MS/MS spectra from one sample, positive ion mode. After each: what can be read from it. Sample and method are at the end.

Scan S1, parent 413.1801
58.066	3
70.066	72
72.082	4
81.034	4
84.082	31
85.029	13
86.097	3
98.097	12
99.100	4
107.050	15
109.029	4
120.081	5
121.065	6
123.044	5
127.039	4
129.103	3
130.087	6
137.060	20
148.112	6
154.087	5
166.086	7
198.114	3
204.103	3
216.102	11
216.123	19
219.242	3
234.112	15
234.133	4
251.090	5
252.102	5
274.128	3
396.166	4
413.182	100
Small ions: 154.087 C8H12NO2+, 148.112 C10H14N+, 130.087 C6H12NO2+, 127.039 C6H7O3+, 123.044 C7H7O2+, 121.065 C8H9O+, 120.081 C8H10N+, 109.029 C6H5O2+, 107.050 C7H7O+, 98.097 C6H12N+, 85.029 C4H5O2+, 84.082 C5H10N+, 81.034 C5H5O+. Elutes at 1.4 min.

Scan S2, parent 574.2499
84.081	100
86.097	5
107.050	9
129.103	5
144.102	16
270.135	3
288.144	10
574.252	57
Small ions: 144.102 C7H14NO2+, 129.103 C6H13N2O+, 107.050 C7H7O+, 84.081 C5H10N+. Elutes at 1.4 min.

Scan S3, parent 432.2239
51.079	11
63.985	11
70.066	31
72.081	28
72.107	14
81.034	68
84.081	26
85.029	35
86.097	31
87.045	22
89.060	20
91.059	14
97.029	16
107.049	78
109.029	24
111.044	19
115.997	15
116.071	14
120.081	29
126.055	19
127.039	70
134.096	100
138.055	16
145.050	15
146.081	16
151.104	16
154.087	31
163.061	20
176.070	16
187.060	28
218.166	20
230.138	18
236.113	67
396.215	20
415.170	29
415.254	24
Small ions: 163.061 C6H11O5+, 154.087 C8H12NO2+, 145.050 C6H9O4+, 138.055 C7H8NO2+, 127.039 C6H7O3+, 120.081 C8H10N+, 116.071 C5H10NO2+, 111.044 C6H7O2+, 109.029 C6H5O2+, 107.049 C7H7O+, 97.029 C5H5O2+, 89.060 C4H9O2+, 87.045 C4H7O2+, 86.097 C5H12N+, 85.029 C4H5O2+, 84.081 C5H10N+, 81.034 C5H5O+, 72.081 C4H10N+, 70.066 C4H8N+. Elutes at 1.5 min.

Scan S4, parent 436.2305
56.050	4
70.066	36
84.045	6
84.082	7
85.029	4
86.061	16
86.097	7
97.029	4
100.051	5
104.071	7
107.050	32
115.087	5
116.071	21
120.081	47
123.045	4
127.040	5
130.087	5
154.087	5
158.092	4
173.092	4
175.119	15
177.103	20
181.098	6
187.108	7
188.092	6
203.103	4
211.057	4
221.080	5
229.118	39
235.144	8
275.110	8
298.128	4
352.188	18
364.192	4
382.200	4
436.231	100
Small ions: 154.087 C8H12NO2+, 130.087 C6H12NO2+, 127.040 C6H7O3+, 123.045 C7H7O2+, 120.081 C8H10N+, 116.071 C5H10NO2+, 115.087 C5H11N2O+, 107.050 C7H7O+, 104.071 C4H10NO2+, 100.051 C3H6N3O+, 97.029 C5H5O2+, 86.097 C5H12N+, 86.061 C4H8NO+, 85.029 C4H5O2+, 84.082 C5H10N+, 84.045 C4H6NO+. Elutes at 1.4 min.

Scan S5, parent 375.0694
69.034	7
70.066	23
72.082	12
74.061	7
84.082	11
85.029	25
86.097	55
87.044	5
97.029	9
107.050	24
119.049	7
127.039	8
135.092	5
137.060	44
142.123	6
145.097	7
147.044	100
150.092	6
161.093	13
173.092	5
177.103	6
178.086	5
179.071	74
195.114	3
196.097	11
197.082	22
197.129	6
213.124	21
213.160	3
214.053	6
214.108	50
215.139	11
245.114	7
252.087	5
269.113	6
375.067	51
Small ions: 161.093 C6H13N2O3+, 150.092 C9H12NO+, 142.123 C8H16NO+, 135.092 C8H11N2+, 127.039 C6H7O3+, 107.050 C7H7O+, 97.029 C5H5O2+, 87.044 C4H7O2+, 86.097 C5H12N+, 85.029 C4H5O2+, 84.082 C5H10N+, 74.061 C3H8NO+. Elutes at 1.4 min.

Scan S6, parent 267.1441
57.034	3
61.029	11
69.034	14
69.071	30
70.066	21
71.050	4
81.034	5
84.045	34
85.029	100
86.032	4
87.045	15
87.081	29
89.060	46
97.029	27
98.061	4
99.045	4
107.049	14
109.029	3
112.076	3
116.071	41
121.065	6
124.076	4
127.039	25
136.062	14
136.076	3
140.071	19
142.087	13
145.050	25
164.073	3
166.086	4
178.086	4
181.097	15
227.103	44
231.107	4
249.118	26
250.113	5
Losses from the precursor: C6H12O6 to 87.081. Small ions: 142.087 C7H12NO2+, 140.071 C7H10NO2+, 116.071 C5H10NO2+, 89.060 C4H9O2+, 87.081 C5H11O+, 87.045 C4H7O2+, 84.045 C4H6NO+, 70.066 C4H8N+, 69.071 C5H9+. Elutes at 1.4 min.

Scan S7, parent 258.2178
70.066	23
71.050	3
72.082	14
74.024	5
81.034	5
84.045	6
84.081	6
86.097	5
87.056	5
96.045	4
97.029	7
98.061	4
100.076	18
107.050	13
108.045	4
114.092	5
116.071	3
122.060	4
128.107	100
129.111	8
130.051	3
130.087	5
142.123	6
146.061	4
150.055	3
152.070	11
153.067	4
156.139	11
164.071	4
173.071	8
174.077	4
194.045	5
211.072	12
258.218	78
Small ions: 156.139 C9H18NO+, 142.123 C8H16NO+, 128.107 C7H14NO+, 114.092 C6H12NO+, 100.076 C5H10NO+, 84.081 C5H10N+, 84.045 C4H6NO+, 72.082 C4H10N+. Tentative formulas, best first: C13H28N3O2+ 0.28. Elutes at 1.4 min.

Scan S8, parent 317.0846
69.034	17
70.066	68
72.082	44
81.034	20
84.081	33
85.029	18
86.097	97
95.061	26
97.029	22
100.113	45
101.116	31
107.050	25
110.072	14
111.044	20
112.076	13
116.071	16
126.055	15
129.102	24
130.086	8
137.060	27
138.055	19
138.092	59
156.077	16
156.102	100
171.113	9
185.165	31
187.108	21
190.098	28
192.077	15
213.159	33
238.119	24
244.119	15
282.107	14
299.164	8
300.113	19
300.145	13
Small ions: 156.077 C6H10N3O2+, 138.092 C8H12NO+, 137.060 C8H9O2+, 130.086 C6H12NO2+, 126.055 C6H8NO2+, 116.071 C5H10NO2+, 112.076 C6H10NO+, 111.044 C6H7O2+, 110.072 C5H8N3+, 107.050 C7H7O+, 100.113 C6H14N+, 97.029 C5H5O2+, 95.061 C5H7N2+, 86.097 C5H12N+, 85.029 C4H5O2+, 84.081 C5H10N+, 81.034 C5H5O+, 69.034 C4H5O+. Elutes at 1.4 min.

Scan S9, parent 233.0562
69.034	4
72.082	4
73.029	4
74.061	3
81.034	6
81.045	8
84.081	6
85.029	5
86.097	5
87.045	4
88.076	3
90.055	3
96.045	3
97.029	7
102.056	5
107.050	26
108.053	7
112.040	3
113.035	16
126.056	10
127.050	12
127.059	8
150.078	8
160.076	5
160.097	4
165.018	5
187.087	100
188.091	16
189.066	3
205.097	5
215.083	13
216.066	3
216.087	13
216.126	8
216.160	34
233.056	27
Best ion formula, uncertain: C11H9N2O4+. This spectrum alone may not be enough to confirm it. Much of the strong signal is not assigned to this ion. Elutes at 1.4 min.

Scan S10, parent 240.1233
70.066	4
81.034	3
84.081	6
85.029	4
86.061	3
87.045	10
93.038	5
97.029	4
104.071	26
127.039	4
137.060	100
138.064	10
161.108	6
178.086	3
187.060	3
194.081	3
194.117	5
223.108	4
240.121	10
[M+H]+ of C12H17NO4; a weak lead is 4-[(4-hydroxy-3-methoxyphenyl)methylamino]butanoic acid, COc1cc(CNCCCC(=O)O)ccc1O or something close to it. Confidence 0.59. Elutes at 1.4 min.
Peaks:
- 70.066 C4H8N+ loss of C8H10O4
- 84.081 C5H10N+ loss of C7H8O4
- 87.045 C4H7O2+ loss of C8H11NO2
- 104.071 C4H10NO2+ loss of C8H8O2
- 127.039 C6H7O3+ loss of C6H11NO
- 137.060 C8H9O2+ loss of C4H9NO2
- 194.117 C11H16NO2+ loss of CH2O2

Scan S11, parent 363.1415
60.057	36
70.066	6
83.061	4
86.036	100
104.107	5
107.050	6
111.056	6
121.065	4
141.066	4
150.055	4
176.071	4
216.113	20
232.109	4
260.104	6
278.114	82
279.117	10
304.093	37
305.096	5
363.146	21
Small ions: 111.056 C5H7N2O+, 107.050 C7H7O+. Tentative formulas, best first: C15H19N6O5+ 0.23. Elutes at 1.4 min.

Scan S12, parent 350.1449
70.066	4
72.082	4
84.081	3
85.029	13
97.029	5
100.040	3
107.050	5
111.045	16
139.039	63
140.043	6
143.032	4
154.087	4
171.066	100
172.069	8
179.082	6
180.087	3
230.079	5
[M+NH4]+ of C14H20O9; a weak lead is COc1ccc(O)c(OC2OC(CO)C(O)C(O)C2O)c1OC or something close to it. Confidence 0.51. Elutes at 1.4 min.
Peaks:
- 85.029 C4H5O2+
- 97.029 C5H5O2+
- 107.050 C7H7O+
- 111.045 C6H7O2+
- 139.039 C7H7O3+
- 154.087 C8H12NO2+ loss of C6H12O7
- 171.066 C8H11O4+ loss of C6H13NO5
Structure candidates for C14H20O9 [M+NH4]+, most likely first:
- Koaburaside, COc1cc(OC2OC(CO)C(O)C(O)C2O)cc(OC)c1O, p=0.23
- Leonuriside A, COc1cc(O)cc(OC)c1OC1OC(CO)C(O)C(O)C1O, p=0.10
- COc1ccc(O)c(OC2OC(CO)C(O)C(O)C2O)c1OC, p=0.05
- something else, p=0.62

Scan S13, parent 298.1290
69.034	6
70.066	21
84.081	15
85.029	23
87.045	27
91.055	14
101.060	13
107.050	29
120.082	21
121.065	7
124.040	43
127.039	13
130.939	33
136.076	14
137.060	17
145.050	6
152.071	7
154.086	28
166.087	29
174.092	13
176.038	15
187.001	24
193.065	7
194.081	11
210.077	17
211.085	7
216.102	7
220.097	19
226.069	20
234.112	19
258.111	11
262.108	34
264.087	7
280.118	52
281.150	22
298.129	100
Ion formula C14H20NO6+; adduct and structure open. Confidence 0.95. Elutes at 1.4 min.
Peaks:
- 69.034 C4H5O+
- 70.066 C4H8N+
- 84.081 C5H10N+
- 85.029 C4H5O2+
- 87.045 C4H7O2+
- 91.055 C7H7+
- 101.060 C5H9O2+ loss of C9H11NO4
- 107.050 C7H7O+ loss of C7H13NO5
- 120.082 C8H10N+ loss of C6H10O6
- 121.065 C8H9O+ loss of C6H11NO5
- 124.040 C6H6NO2+ loss of C8H14O4
- 127.039 C6H7O3+ loss of C8H13NO3
- 136.076 C8H10NO+ loss of C6H10O5
- 137.060 C8H9O2+ loss of C6H11NO4
- 145.050 C6H9O4+ loss of C8H11NO2
- 152.071 C8H10NO2+ loss of C6H10O4
- 154.086 C8H12NO2+ loss of C6H8O4
- 166.087 C9H12NO2+ loss of C5H8O4
- 174.092 C11H12NO+ loss of C3H8O5
- 194.081 C10H12NO3+ loss of C4H8O3
- 210.077 C10H12NO4+ loss of C4H8O2
- 211.085 C10H13NO4+•
- 216.102 C13H14NO2+ loss of CH6O4
- 220.097 C12H14NO3+ loss of C2H6O3
- 258.111 C12H18O6+•
- 262.108 C14H16NO4+ loss of 2 H2O
- 264.087 C13H14NO5+ loss of CH6O
- 298.129 C14H20NO6+ (precursor)
Structure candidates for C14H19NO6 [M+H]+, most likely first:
- O=C(O)CCCC(NCCc1ccc(O)c(O)c1)C(=O)O, p=0.11
- something else, p=0.89

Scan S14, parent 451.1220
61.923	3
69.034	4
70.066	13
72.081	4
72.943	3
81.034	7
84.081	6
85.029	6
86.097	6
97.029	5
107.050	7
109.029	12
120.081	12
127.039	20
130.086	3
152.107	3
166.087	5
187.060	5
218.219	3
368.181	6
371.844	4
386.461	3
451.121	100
Small ions: 166.087 C9H12NO2+, 130.086 C6H12NO2+, 127.039 C6H7O3+, 120.081 C8H10N+, 109.029 C6H5O2+, 107.050 C7H7O+, 97.029 C5H5O2+, 86.097 C5H12N+, 85.029 C4H5O2+, 84.081 C5H10N+, 81.034 C5H5O+, 72.081 C4H10N+, 70.066 C4H8N+. Elutes at 1.4 min.

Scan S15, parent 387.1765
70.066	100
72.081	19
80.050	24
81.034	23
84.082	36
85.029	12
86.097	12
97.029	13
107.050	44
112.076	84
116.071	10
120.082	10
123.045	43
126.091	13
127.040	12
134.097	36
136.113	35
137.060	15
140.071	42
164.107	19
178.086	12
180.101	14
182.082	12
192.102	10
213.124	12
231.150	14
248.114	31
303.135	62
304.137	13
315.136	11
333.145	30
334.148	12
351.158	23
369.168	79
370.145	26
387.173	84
Losses from the precursor: 3 H2O to 333.145. Small ions: 164.107 C10H14NO+, 140.071 C7H10NO2+, 136.113 C9H14N+, 134.097 C9H12N+, 127.040 C6H7O3+, 126.091 C7H12NO+, 123.045 C7H7O2+, 120.082 C8H10N+, 116.071 C5H10NO2+, 112.076 C6H10NO+, 107.050 C7H7O+, 97.029 C5H5O2+, 86.097 C5H12N+, 85.029 C4H5O2+, 84.082 C5H10N+, 81.034 C5H5O+, 80.050 C5H6N+, 72.081 C4H10N+. Elutes at 1.4 min.

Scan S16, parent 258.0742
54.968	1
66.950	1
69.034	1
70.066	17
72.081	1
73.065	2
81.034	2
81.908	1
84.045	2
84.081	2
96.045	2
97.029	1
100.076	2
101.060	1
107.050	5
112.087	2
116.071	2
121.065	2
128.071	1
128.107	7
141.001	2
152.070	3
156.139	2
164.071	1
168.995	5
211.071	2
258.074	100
Small ions: 128.071 C6H10NO2+, 116.071 C5H10NO2+, 112.087 C5H10N3+, 107.050 C7H7O+, 101.060 C5H9O2+, 100.076 C5H10NO+, 97.029 C5H5O2+, 84.081 C5H10N+, 81.034 C5H5O+, 73.065 C4H9O+, 72.081 C4H10N+, 70.066 C4H8N+. Elutes at 1.4 min.

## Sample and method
Species: Cyrtopodium glutiniferum
MS platform: Q Exactive Plus
Preparation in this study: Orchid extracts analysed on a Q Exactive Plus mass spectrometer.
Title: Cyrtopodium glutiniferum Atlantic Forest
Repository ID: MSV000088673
